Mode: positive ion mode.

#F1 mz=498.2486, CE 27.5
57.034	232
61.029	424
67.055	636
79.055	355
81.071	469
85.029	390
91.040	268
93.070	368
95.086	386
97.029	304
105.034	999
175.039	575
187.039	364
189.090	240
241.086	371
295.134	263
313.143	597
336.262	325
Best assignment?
Ion formula probably C28H36NO7+.
Peaks: m/z 57.034 C3H5O+ | m/z 61.029 C2H5O2+ | m/z 67.055 C5H7+ | m/z 79.055 C6H7+ | m/z 81.071 C6H9+ | m/z 85.029 C4H5O2+ | m/z 91.040 C3H7O3+ | m/z 93.070 C7H9+ | m/z 95.086 C7H11+ | m/z 97.029 C5H5O2+ | m/z 105.034 C7H5O+ | m/z 175.039 C10H7O3+ | m/z 187.039 C11H7O3+ | m/z 189.090 C12H13O2+ | m/z 241.086 C15H13O3+ | m/z 295.134 C19H19O3+ | m/z 313.143 C19H21O4+ loss of C9H15NO3

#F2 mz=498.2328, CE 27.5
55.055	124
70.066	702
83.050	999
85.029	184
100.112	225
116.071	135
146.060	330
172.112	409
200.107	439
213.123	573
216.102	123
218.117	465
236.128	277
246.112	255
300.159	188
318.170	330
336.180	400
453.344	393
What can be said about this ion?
Likely formula C24H35NO10 ([M+H]+, ion C24H36NO10+).
Peaks: m/z 55.055 C4H7+ | m/z 70.066 C4H8N+ | m/z 83.050 C5H7O+ | m/z 85.029 C4H5O2+ | m/z 100.112 C6H14N+ | m/z 116.071 C5H10NO2+ | m/z 146.060 C9H8NO+ | m/z 172.112 C12H14N+ | m/z 200.107 C13H14NO+ | m/z 216.102 C13H14NO2+ | m/z 218.117 C13H16NO2+ | m/z 236.128 C13H18NO3+ | m/z 246.112 C14H16NO3+ | m/z 300.159 C18H22NO3+ loss of C6H14O7 | m/z 318.170 C18H24NO4+ loss of C6H12O6 | m/z 336.180 C18H26NO5+ loss of C6H10O5

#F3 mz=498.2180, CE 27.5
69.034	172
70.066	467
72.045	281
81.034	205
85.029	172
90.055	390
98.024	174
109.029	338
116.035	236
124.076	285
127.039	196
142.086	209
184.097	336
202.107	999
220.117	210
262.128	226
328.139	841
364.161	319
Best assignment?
Likely formula C20H35NO13 ([M+H]+, ion C20H36NO13+).
Peaks: m/z 69.034 C4H5O+ | m/z 70.066 C4H8N+ | m/z 72.045 C3H6NO+ | m/z 81.034 C5H5O+ | m/z 85.029 C4H5O2+ | m/z 90.055 C3H8NO2+ | m/z 98.024 C4H4NO2+ | m/z 109.029 C6H5O2+ | m/z 116.035 C4H6NO3+ | m/z 124.076 C7H10NO+ | m/z 127.039 C6H7O3+ | m/z 142.086 C7H12NO2+ | m/z 184.097 C9H14NO3+ | m/z 202.107 C9H16NO4+ | m/z 220.117 C9H18NO5+ | m/z 262.128 C11H20NO6+ | m/z 364.161 C15H26NO9+ loss of C5H10O4

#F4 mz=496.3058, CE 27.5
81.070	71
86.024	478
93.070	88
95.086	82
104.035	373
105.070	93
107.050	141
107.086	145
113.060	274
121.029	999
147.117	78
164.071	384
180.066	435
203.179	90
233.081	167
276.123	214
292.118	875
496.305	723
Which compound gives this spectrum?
Ion formula probably C30H42NO5+.
Peaks: m/z 81.070 C6H9+ | m/z 86.024 C3H4NO2+ | m/z 93.070 C7H9+ | m/z 95.086 C7H11+ | m/z 104.035 C3H6NO3+ | m/z 105.070 C8H9+ | m/z 107.050 C7H7O+ | m/z 107.086 C8H11+ | m/z 113.060 C6H9O2+ | m/z 121.029 C7H5O2+ | m/z 147.117 C11H15+ | m/z 164.071 C9H10NO2+ | m/z 180.066 C9H10NO3+ | m/z 203.179 C15H23+ | m/z 233.081 C13H13O4+ | m/z 276.123 C15H18NO4+ | m/z 292.118 C15H18NO5+ | m/z 496.305 C30H42NO5+ precursor

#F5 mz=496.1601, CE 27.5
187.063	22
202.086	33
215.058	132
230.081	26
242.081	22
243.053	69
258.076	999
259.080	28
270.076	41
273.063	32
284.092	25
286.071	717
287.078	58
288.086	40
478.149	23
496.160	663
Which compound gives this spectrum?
Likely formula C26H25NO9 ([M+H]+, ion C26H26NO9+).
Chance of each structure for C26H25NO9 [M+H]+: COc1cc(O)c2c(=O)c3ccc4c(c3n(C)c2c1)OC(CO)C(c1cc(OC)c(O)c(OC)c1)O4 (in silico) (14%) | not listed (86%)
Peaks: m/z 215.058 C12H9NO3+• | m/z 258.076 C14H12NO4+ | m/z 270.076 C15H12NO4+ | m/z 286.071 C15H12NO5+ | m/z 288.086 C15H14NO5+ | m/z 496.160 C26H26NO9+ precursor

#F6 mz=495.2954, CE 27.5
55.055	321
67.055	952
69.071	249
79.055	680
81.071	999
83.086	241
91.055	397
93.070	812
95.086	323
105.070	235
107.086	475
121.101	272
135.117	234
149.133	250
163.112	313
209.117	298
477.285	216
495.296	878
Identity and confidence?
Ion formula probably C27H43O8+.
Peaks: m/z 55.055 C4H7+ | m/z 67.055 C5H7+ | m/z 69.071 C5H9+ | m/z 79.055 C6H7+ | m/z 81.071 C6H9+ | m/z 83.086 C6H11+ | m/z 91.055 C7H7+ | m/z 93.070 C7H9+ | m/z 95.086 C7H11+ | m/z 105.070 C8H9+ | m/z 107.086 C8H11+ | m/z 121.101 C9H13+ | m/z 135.117 C10H15+ | m/z 149.133 C11H17+ | m/z 163.112 C11H15O+ | m/z 209.117 C12H17O3+ | m/z 477.285 C27H41O7+ loss of H2O | m/z 495.296 C27H43O8+ precursor

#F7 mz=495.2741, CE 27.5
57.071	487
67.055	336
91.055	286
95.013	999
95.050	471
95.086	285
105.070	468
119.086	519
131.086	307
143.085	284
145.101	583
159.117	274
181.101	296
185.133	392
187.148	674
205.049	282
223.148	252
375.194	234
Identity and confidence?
Ion formula probably C30H39O6+.
Peaks: m/z 57.071 C4H9+ | m/z 67.055 C5H7+ | m/z 91.055 C7H7+ | m/z 95.013 C5H3O2+ | m/z 95.050 C6H7O+ | m/z 95.086 C7H11+ | m/z 105.070 C8H9+ | m/z 119.086 C9H11+ | m/z 131.086 C10H11+ | m/z 143.085 C11H11+ | m/z 145.101 C11H13+ | m/z 159.117 C12H15+ | m/z 181.101 C14H13+ | m/z 185.133 C14H17+ | m/z 187.148 C14H19+ | m/z 205.049 C11H9O4+ | m/z 223.148 C17H19+

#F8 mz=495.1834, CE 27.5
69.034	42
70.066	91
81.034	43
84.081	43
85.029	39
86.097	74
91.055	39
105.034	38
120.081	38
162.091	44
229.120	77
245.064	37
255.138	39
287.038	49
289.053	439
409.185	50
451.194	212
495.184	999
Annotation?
Losses from the precursor: CO2 to 451.194, C3H2O3 to 409.185. By mass alone: 120.081 C8H10N+, 91.055 C7H7+, 85.029 C4H5O2+, 84.081 C5H10N+, 81.034 C5H5O+. No confident formula. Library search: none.

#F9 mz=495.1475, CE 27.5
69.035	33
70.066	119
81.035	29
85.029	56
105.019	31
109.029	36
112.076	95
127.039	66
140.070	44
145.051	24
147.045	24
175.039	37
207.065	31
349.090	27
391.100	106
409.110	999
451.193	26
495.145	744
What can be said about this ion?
By mass alone: 112.076 C6H10NO+, 85.029 C4H5O2+. No confident formula. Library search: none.

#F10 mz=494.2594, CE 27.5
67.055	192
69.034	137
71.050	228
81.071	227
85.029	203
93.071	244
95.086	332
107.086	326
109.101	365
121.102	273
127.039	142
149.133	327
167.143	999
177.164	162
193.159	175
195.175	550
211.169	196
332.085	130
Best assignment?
Ion formula probably C22H40NO11+.
Peaks: m/z 67.055 C5H7+ | m/z 69.034 C4H5O+ | m/z 71.050 C4H7O+ | m/z 81.071 C6H9+ | m/z 85.029 C4H5O2+ | m/z 93.071 C7H9+ | m/z 95.086 C7H11+ | m/z 107.086 C8H11+ | m/z 109.101 C8H13+ | m/z 121.102 C9H13+ | m/z 127.039 C6H7O3+ | m/z 149.133 C11H17+ | m/z 167.143 C11H19O+ | m/z 177.164 C13H21+ | m/z 193.159 C13H21O+ | m/z 195.175 C13H23O+ | m/z 211.169 C13H23O2+

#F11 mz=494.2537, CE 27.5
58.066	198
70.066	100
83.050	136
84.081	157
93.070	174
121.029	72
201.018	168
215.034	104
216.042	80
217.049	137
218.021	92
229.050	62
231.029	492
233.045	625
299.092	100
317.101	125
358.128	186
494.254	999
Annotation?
By mass alone: 93.070 C7H9+. No confident formula. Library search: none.

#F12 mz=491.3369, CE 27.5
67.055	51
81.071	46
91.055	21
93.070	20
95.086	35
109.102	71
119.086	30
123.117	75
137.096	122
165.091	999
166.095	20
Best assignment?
Ion formula probably C29H47O6+. Class: Prenol lipids.
Peaks: m/z 67.055 C5H7+ | m/z 81.071 C6H9+ | m/z 109.102 C8H13+ | m/z 123.117 C9H15+ | m/z 137.096 C9H13O+ | m/z 165.091 C10H13O2+

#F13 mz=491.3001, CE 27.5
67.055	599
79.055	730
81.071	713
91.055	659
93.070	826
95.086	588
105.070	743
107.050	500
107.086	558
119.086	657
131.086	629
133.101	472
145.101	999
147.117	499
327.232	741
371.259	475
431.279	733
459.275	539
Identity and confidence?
Ion formula probably C28H43O7+.
Peaks: m/z 67.055 C5H7+ | m/z 79.055 C6H7+ | m/z 81.071 C6H9+ | m/z 91.055 C7H7+ | m/z 93.070 C7H9+ | m/z 95.086 C7H11+ | m/z 105.070 C8H9+ | m/z 107.050 C7H7O+ | m/z 107.086 C8H11+ | m/z 119.086 C9H11+ | m/z 131.086 C10H11+ | m/z 133.101 C10H13+ | m/z 145.101 C11H13+ | m/z 147.117 C11H15+ | m/z 327.232 C22H31O2+ loss of C6H12O5 | m/z 371.259 C24H35O3+ loss of C4H8O4 | m/z 431.279 C26H39O5+ loss of C2H4O2 | m/z 459.275 C27H39O6+ loss of CH4O

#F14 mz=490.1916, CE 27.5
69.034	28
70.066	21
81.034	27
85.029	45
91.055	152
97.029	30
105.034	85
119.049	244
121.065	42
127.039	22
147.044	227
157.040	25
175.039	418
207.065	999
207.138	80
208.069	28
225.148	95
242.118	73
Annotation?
[M+NH4]+ of C21H28O12; a weak lead is COc1cc(C=CC(=O)OCC2OC(OC(C)(C)C(=O)O)C(O)C(O)C2O)cc(OC)c1O or something close to it.
Chance of each structure for C21H28O12 [M+NH4]+: COc1cc(C=CC(=O)OCC2OC(OC(C)(C)C(=O)O)C(O)C(O)C2O)cc(OC)c1O (65%) | not listed (35%)
Peaks: m/z 85.029 C4H5O2+ | m/z 91.055 C7H7+ | m/z 105.034 C7H5O+ | m/z 119.049 C8H7O+ | m/z 121.065 C8H9O+ | m/z 147.044 C9H7O2+ | m/z 175.039 C10H7O3+ | m/z 207.065 C11H11O4+ | m/z 207.138 C13H19O2+ | m/z 225.148 C13H21O3+ | m/z 242.118 C15H16NO2+

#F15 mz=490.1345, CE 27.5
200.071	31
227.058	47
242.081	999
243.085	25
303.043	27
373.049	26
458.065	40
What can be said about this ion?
Ion formula probably C23H24NO11+.
Peaks: m/z 242.081 C14H12NO3+

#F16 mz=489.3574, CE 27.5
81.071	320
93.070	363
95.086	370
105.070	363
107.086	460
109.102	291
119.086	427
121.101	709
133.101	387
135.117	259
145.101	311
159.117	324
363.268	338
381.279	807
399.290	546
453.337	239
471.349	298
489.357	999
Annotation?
Ion formula C30H49O5+; adduct and structure open.
Peaks: m/z 81.071 C6H9+ | m/z 93.070 C7H9+ | m/z 95.086 C7H11+ | m/z 105.070 C8H9+ | m/z 107.086 C8H11+ | m/z 109.102 C8H13+ | m/z 119.086 C9H11+ | m/z 121.101 C9H13+ | m/z 133.101 C10H13+ | m/z 135.117 C10H15+ | m/z 145.101 C11H13+ | m/z 159.117 C12H15+ | m/z 399.290 C26H39O3+ loss of C4H10O2 | m/z 453.337 C30H45O3+ loss of 2 H2O | m/z 471.349 C30H47O4+ loss of H2O | m/z 489.357 C30H49O5+ precursor

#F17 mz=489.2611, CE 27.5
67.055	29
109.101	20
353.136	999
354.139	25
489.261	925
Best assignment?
Ion formula probably C29H38NaO5+.
Chance of each structure for C29H38O5 [M+Na]+: CC(C)=CCCC(C)=CCOc1c(OCC=C(C)CCC=C(C)C)c2c(O)cccc2oc1=O (6%) | CC(C)=CCCC(C)=CCOc1c(OCC=C(C)CCC=C(C)C)c2ccc(O)cc2oc1=O (4%) | CC(C)=CCCC(C)=CCOc1c(OCC=C(C)CCC=C(C)C)c2cccc(O)c2oc1=O (4%) | CC(C)=CCCC(C)=CCOc1c(O)c2c(OCC=C(C)CCC=C(C)C)cccc2oc1=O (3%) | CC(C)=CCCC(C)=CCOc1c(O)c2cccc(OCC=C(C)CCC=C(C)C)c2oc1=O (3%) | not listed (80%)
Peaks: m/z 353.136 C19H22NaO5+ loss of C10H16 | m/z 489.261 C29H38NaO5+ precursor

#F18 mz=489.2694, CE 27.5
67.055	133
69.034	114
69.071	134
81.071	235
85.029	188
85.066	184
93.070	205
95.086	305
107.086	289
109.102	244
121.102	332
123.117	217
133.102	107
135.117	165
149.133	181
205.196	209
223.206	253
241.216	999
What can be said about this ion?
Likely formula C24H40O10 ([M+H]+, ion C24H41O10+).
Peaks: m/z 67.055 C5H7+ | m/z 69.034 C4H5O+ | m/z 69.071 C5H9+ | m/z 81.071 C6H9+ | m/z 85.029 C4H5O2+ | m/z 85.066 C5H9O+ | m/z 93.070 C7H9+ | m/z 95.086 C7H11+ | m/z 107.086 C8H11+ | m/z 109.102 C8H13+ | m/z 121.102 C9H13+ | m/z 123.117 C9H15+ | m/z 133.102 C10H13+ | m/z 135.117 C10H15+ | m/z 149.133 C11H17+ | m/z 205.196 C15H25+ | m/z 223.206 C15H27O+ | m/z 241.216 C15H29O2+

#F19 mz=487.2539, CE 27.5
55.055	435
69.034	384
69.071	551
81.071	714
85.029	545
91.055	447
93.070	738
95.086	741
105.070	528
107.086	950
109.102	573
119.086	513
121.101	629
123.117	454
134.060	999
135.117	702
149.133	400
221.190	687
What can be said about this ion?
Ion formula C24H39O10+; adduct and structure open.
Peaks: m/z 55.055 C4H7+ | m/z 69.034 C4H5O+ | m/z 69.071 C5H9+ | m/z 81.071 C6H9+ | m/z 85.029 C4H5O2+ | m/z 91.055 C7H7+ | m/z 93.070 C7H9+ | m/z 95.086 C7H11+ | m/z 105.070 C8H9+ | m/z 107.086 C8H11+ | m/z 109.102 C8H13+ | m/z 119.086 C9H11+ | m/z 121.101 C9H13+ | m/z 123.117 C9H15+ | m/z 135.117 C10H15+ | m/z 149.133 C11H17+ | m/z 221.190 C15H25O+

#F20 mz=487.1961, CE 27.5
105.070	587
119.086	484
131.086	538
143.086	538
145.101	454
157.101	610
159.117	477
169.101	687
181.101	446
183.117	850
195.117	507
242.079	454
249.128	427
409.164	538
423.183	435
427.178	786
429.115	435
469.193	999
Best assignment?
Ion formula C26H31O9+; adduct and structure open.
Peaks: m/z 105.070 C8H9+ | m/z 119.086 C9H11+ | m/z 131.086 C10H11+ | m/z 143.086 C11H11+ | m/z 145.101 C11H13+ | m/z 157.101 C12H13+ | m/z 159.117 C12H15+ | m/z 169.101 C13H13+ | m/z 181.101 C14H13+ | m/z 183.117 C14H15+ | m/z 195.117 C15H15+ | m/z 242.079 C11H14O6+• | m/z 249.128 C18H17O+ | m/z 409.164 C24H25O6+ loss of C2H6O3

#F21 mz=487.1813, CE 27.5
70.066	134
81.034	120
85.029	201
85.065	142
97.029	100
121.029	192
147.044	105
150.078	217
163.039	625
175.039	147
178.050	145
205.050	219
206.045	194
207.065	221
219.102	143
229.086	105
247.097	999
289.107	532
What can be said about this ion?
By mass alone: 150.078 C6H8N5+, 97.029 C5H5O2+. No confident formula. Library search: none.

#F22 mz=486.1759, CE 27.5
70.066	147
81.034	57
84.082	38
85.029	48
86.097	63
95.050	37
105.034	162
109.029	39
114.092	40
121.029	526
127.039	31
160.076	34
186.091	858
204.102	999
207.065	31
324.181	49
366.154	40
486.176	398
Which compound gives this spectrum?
Ranked ion formulas (unconfirmed): C25H28NO9+ (74% of fragment height). Assuming C25H28NO9+: peaks explained: 204.102 C12H14NO2+, 186.091 C12H12NO+, 121.029 C7H5O2+, 114.092 C6H12NO+, 105.034 C7H5O+, 86.097 C5H12N+, 85.029 C4H5O2+, 81.034 C5H5O+, 70.066 C4H8N+. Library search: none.

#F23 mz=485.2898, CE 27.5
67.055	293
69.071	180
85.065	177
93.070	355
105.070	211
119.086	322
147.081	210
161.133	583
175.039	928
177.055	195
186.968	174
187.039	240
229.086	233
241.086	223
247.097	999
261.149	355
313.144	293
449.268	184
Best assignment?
Likely formula C29H40O6 ([M+H]+, ion C29H41O6+).
Peaks: m/z 67.055 C5H7+ | m/z 69.071 C5H9+ | m/z 85.065 C5H9O+ | m/z 93.070 C7H9+ | m/z 105.070 C8H9+ | m/z 119.086 C9H11+ | m/z 147.081 C10H11O+ | m/z 161.133 C12H17+ | m/z 175.039 C10H7O3+ | m/z 177.055 C10H9O3+ | m/z 187.039 C11H7O3+ | m/z 229.086 C14H13O3+ | m/z 241.086 C15H13O3+ | m/z 247.097 C14H15O4+ | m/z 261.149 C16H21O3+ | m/z 313.144 C19H21O4+ loss of C10H20O2 | m/z 449.268 C29H37O4+ loss of 2 H2O

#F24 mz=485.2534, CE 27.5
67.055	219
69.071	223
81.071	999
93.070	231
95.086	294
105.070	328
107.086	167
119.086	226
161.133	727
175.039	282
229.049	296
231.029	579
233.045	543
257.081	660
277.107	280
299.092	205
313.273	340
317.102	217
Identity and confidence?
Likely formula C28H36O7 ([M+H]+, ion C28H37O7+).
Peaks: m/z 67.055 C5H7+ | m/z 69.071 C5H9+ | m/z 81.071 C6H9+ | m/z 93.070 C7H9+ | m/z 95.086 C7H11+ | m/z 105.070 C8H9+ | m/z 107.086 C8H11+ | m/z 119.086 C9H11+ | m/z 161.133 C12H17+ | m/z 175.039 C10H7O3+ | m/z 229.049 C13H9O4+ | m/z 231.029 C12H7O5+ | m/z 233.045 C12H9O5+ | m/z 257.081 C15H13O4+ | m/z 277.107 C15H17O5+ | m/z 299.092 C17H15O5+ loss of C11H22O2 | m/z 317.102 C17H17O6+ loss of C11H20O

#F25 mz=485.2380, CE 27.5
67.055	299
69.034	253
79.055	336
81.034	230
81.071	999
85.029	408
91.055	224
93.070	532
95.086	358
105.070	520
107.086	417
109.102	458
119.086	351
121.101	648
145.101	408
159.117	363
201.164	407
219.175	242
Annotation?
By mass alone: 159.117 C12H15+, 145.101 C11H13+, 121.101 C9H13+, 119.086 C9H11+, 109.102 C8H13+, 107.086 C8H11+, 105.070 C8H9+, 95.086 C7H11+, 93.070 C7H9+, 91.055 C7H7+. Often a marker: 91.055 (benzyl or tropylium); isomers are possible. No confident formula. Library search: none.

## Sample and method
Species named by the depositors: Citrus trifoliata
Mass spectrometer: Q Exactive
Study: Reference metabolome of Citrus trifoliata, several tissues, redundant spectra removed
